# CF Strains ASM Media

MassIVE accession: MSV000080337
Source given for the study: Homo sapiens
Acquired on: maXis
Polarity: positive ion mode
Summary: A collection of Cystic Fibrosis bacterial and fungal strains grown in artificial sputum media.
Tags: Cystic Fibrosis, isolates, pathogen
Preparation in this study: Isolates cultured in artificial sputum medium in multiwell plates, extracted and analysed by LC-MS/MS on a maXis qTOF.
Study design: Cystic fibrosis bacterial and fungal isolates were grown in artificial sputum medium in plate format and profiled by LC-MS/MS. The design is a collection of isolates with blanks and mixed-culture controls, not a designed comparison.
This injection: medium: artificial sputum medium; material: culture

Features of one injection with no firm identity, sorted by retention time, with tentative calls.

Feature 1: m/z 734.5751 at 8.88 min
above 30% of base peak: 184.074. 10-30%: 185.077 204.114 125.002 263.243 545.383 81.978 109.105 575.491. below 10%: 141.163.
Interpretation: Best ion formula, uncertain: C40H81NO8P+. Likely class: Glycerophospholipids. Confidence 0.69.
Peak assignments: 141.163: C10H21+

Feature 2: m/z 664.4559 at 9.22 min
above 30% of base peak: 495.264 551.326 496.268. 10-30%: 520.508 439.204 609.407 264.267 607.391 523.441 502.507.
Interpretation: Best ion formula, uncertain: C42H64O4P+. The selected precursor is its M+1 isotope peak.

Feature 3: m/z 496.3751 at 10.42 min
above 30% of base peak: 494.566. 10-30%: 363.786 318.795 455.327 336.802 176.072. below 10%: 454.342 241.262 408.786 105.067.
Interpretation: Best ion formula, uncertain: C30H51NNaO3+. Another ion of the same compound would help confirm this. Some main peaks are unassigned, so the spectrum may be mixed.

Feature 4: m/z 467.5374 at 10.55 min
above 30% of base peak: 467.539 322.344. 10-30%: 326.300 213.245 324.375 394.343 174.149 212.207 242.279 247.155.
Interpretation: No confident match or formula.
